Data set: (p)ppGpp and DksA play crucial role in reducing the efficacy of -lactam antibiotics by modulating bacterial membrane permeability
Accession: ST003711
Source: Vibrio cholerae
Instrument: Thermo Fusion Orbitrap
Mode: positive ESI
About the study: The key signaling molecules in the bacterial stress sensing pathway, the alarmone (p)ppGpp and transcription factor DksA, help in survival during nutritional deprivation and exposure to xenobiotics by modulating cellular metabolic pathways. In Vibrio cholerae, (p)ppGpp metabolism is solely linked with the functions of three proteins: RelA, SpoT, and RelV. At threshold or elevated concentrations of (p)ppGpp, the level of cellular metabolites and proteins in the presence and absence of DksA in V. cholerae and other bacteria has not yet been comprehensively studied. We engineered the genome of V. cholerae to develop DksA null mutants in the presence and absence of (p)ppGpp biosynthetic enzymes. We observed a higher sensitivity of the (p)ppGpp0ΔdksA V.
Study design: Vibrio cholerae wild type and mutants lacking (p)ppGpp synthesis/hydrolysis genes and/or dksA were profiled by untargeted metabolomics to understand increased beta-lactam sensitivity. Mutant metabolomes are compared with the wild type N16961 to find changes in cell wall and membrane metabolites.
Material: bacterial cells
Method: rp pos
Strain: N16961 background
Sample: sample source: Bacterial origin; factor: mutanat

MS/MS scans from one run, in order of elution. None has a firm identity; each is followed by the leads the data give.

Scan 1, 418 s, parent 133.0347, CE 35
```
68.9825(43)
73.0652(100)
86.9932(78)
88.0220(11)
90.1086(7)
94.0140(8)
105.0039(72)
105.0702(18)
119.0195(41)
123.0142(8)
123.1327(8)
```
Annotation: Likely magnesium adduct ion: MgC3H9O4+. Confidence 0.97. The spectrum may be mixed.

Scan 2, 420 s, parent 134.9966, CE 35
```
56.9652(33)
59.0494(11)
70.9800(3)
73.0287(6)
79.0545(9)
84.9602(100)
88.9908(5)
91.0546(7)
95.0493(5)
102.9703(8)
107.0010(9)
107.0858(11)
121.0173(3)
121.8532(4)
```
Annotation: Likely calcium adduct ion: CaC2H7O4+. Confidence 0.78. The spectrum may be mixed.

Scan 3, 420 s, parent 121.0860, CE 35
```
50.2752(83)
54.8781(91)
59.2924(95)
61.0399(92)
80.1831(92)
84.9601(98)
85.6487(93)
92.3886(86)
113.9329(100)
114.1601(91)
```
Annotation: Ion formula probably C5H13O3+. Much of the strong signal is not assigned to this ion. The spectrum may be mixed.

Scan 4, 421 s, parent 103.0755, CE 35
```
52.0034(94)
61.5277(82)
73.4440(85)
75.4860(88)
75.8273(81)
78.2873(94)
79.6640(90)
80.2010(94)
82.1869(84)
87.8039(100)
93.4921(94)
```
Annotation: Ion formula probably C5H11O2+. This scan alone may not settle the call. Much of the strong signal is not assigned to this ion.

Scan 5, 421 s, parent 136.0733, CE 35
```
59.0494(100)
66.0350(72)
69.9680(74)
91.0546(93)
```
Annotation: [M+Na]+ of C6H11NO; best candidate, uncertain: Caprolactam, OC1=NCCCCC1. This ion alone may not settle the call. Confidence 0.68.
Peak assignments: 59.0494 C3H7O+; 66.0350 C4H4N+

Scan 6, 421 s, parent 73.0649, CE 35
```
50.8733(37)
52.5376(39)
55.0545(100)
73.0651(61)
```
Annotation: Composition C4H9O+; not identified further. This scan alone may not settle the call. Confidence 0.96.
Possible structures for C4H8O [M+H]+ (probability): 2-methylpropanal, CC(C)C=O: 13%; Butanone, CCC(C)=O: 7%; Butanal, CCCC=O: 4%; not listed: 76%
Peak assignments: 55.0545 C4H7+; 73.0651 C4H9O+ precursor

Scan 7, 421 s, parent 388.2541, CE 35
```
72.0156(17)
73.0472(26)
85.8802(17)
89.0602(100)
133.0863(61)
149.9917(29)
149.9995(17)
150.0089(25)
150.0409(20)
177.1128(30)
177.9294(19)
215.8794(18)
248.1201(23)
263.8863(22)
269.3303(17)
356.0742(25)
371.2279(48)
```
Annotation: Ion formula probably C16H38NO9+. Confidence 0.72.
Peak assignments: 89.0602 C4H9O2+; 133.0863 C6H13O3+; 150.0409 C4H8NO5+; 177.1128 C8H17O4+; 371.2279 C16H35O9+

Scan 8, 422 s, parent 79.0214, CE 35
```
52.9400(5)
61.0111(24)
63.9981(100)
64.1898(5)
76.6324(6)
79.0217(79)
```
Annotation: Likely Dimethyl sulfoxide, C[S+](C)[O-] or a close isomer (C2H6OS, [M+H]+). Confidence 0.80.
Possible structures for C2H6OS [M+H]+ (probability): Dimethyl sulfoxide, C[S+](C)[O-]: 39%; 2-Mercaptoethanol, OCCS: 13%; not listed: 48%
Peak assignments: 61.0111 C2H5S+; 79.0217 C2H7OS+ precursor

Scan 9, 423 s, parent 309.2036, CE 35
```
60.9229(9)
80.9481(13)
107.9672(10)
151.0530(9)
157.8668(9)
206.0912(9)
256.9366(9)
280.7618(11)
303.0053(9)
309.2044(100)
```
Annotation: Composition C16H30NaO4+; not identified further. This ion alone may not settle the call.

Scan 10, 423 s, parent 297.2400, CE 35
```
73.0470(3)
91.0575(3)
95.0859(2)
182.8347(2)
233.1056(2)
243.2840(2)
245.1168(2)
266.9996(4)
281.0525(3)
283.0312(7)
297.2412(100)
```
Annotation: Composition C16H34NaO3+; not identified further. This ion alone may not settle the call.

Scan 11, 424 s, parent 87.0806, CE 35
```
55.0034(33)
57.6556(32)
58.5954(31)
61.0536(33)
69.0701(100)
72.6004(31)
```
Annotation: C5H11O+; most likely C5H10O as [M+H]+. No structure assigned. Much of the strong signal is not assigned to this ion.

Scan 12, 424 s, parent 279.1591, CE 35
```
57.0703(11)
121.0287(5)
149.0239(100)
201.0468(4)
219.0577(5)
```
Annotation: Likely Dibutyl phthalate, CCCCOC(=O)c1ccccc1C(=O)OCCCC or a close isomer (C16H22O4, [M+H]+). Confidence 0.82.
Possible structures for C16H22O4 [M+H]+ (probability): Dibutyl phthalate, CCCCOC(=O)c1ccccc1C(=O)OCCCC: 82%; Diisobutyl phthalate, CC(C)COC(=O)c1ccccc1C(=O)OCC(C)C: 6%; not listed: 12%
Peak assignments: 57.0703 C4H9+; 121.0287 C7H5O2+; 149.0239 C8H5O3+

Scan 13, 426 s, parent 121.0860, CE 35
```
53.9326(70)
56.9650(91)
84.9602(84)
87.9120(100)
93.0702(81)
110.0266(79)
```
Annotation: Ion formula probably C5H13O3+. This scan alone may not settle the call. Much of the strong signal is not assigned to this ion. The spectrum may be mixed.

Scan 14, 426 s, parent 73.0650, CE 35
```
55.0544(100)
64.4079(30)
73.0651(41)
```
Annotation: Composition C4H9O+; not identified further. This scan alone may not settle the call. Confidence 0.97.
Possible structures for C4H8O [M+H]+ (probability): 2-methylpropanal, CC(C)C=O: 13%; Butanone, CCC(C)=O: 7%; Butanal, CCCC=O: 3%; not listed: 77%
Peak assignments: 55.0544 C4H7+; 73.0651 C4H9O+ precursor

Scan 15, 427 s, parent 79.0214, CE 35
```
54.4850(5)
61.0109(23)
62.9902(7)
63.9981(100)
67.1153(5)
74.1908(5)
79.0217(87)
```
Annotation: [M+H]+ of C2H6OS: Dimethyl sulfoxide, C[S+](C)[O-]. Confidence 0.91.
Possible structures for C2H6OS [M+H]+ (probability): Dimethyl sulfoxide, C[S+](C)[O-]: 91%; not listed: 9%
Peak assignments: 61.0109 C2H5S+; 62.9902 CH3OS+; 79.0217 C2H7OS+ precursor

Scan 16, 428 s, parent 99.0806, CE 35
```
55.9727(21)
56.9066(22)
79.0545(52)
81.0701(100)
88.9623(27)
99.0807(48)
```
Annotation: C6H11O+; most likely C6H10O as [M+H]+. No structure assigned.

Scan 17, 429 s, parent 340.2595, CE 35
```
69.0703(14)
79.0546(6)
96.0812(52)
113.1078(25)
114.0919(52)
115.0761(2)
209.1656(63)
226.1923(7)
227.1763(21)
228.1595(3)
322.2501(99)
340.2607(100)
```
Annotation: [M+H]+ of C18H33N3O3, probably O=C1CCCCCNC(=O)CCCCCNC(=O)CCCCCN1. Likely class: Lactams. Confidence 0.75.
Possible structures for C18H33N3O3 [M+H]+ (probability): O=C1CCCCCNC(=O)CCCCCNC(=O)CCCCCN1: 75%; not listed: 25%
Peak assignments: 69.0703 C5H9+; 79.0546 C6H7+; 96.0812 C6H10N+; 113.1078 C6H13N2+; 114.0919 C6H12NO+; 209.1656 C12H21N2O+; 226.1923 C12H24N3O+; 227.1763 C12H23N2O2+; 322.2501 C18H32N3O2+; 340.2607 C18H34N3O3+ precursor

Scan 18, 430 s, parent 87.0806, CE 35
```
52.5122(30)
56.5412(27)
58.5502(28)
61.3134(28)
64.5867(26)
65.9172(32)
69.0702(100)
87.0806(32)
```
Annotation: Composition C5H11O+; not identified further. Much of the strong signal is not assigned to this ion.

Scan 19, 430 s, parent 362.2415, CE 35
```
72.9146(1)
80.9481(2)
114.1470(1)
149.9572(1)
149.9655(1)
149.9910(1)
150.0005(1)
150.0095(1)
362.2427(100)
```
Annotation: Ion formula probably C18H33N3NaO3+. This ion alone may not settle the call.

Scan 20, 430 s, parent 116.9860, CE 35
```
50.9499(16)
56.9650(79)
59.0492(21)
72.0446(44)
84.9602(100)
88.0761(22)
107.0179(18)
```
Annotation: Likely inorganic or metal-containing ion. This scan alone may not settle the call. Confidence 0.78.

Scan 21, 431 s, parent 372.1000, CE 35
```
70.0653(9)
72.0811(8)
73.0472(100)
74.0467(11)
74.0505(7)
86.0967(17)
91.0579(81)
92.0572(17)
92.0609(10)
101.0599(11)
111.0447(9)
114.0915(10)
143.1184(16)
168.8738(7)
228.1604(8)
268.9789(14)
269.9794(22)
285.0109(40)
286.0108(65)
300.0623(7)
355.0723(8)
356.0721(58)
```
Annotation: Small ions: 143.1184 C7H15N2O+, 114.0915 C6H12NO+, 111.0447 C6H7O2+, 101.0599 C5H9O2+, 86.0967 C5H12N+, 72.0811 C4H10N+, 70.0653 C4H8N+. Often a marker: 86.0967 (leucine or isoleucine immonium); isomers are possible. Formula: undetermined. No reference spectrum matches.

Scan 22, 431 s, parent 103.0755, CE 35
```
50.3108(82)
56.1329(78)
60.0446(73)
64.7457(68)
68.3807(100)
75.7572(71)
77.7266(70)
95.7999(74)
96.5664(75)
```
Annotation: Ion formula probably C5H11O2+. This scan alone may not settle the call. Much of the strong signal is not assigned to this ion.
